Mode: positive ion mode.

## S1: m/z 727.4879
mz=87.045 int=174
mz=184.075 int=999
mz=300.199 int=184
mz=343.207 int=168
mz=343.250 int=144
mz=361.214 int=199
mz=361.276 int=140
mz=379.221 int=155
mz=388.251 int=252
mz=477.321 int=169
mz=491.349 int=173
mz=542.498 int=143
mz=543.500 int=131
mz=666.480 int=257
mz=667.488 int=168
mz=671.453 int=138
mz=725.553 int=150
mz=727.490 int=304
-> By mass alone: 87.045 C4H7O2+. No formula scored well. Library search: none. It comes off at 9.9 min.

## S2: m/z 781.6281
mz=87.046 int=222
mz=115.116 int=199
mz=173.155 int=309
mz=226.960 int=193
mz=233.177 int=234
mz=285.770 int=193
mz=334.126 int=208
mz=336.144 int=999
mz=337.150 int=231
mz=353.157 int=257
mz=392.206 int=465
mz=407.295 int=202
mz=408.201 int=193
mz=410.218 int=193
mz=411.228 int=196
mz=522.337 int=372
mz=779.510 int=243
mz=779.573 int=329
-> By mass alone: 173.155 C10H21O2+. No formula scored well. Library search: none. It comes off at 12.5 min.

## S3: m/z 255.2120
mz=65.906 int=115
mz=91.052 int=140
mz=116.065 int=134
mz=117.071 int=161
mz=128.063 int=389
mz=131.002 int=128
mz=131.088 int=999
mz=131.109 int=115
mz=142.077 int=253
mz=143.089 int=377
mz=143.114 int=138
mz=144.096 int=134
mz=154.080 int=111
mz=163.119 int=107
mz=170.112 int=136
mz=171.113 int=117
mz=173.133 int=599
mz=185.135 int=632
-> By mass alone: 173.133 C13H17+, 117.071 C9H9+. No formula scored well. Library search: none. It comes off at 7.6 min.

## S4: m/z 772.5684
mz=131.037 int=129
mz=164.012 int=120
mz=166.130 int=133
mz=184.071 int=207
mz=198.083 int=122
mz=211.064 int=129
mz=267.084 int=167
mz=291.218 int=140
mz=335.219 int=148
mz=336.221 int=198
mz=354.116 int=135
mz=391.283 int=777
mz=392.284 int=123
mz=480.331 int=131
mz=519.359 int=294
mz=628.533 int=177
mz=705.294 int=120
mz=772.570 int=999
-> No formula scored well. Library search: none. It comes off at 12.2 min.

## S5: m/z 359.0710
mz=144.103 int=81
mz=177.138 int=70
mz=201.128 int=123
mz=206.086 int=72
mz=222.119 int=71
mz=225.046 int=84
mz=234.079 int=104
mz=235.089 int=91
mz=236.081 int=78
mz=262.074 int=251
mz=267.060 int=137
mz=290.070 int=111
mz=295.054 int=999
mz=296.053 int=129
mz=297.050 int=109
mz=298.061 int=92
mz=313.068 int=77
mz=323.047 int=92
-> Mass differences fit CH2O2 + H2O to 295.054. By mass alone: 144.103 C7H14NO2+. No formula scored well. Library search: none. It comes off at 3.3 min.

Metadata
Source given for the study: Homo sapiens
MS platform: maXis
Preparation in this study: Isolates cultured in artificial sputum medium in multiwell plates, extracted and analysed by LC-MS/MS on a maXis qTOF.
Material: culture
Medium: artificial sputum medium
Dataset: CF Strains ASM Media
